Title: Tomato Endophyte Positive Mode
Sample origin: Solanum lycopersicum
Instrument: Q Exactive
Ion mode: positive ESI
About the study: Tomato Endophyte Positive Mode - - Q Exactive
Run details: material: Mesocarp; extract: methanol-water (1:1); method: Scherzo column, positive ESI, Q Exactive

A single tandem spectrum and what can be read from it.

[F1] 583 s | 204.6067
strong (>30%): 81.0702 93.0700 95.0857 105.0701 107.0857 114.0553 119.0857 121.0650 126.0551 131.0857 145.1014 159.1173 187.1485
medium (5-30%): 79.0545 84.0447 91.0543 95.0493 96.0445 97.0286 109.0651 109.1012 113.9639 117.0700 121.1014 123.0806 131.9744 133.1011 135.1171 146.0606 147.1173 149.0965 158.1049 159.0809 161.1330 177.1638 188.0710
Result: No confident formula. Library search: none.
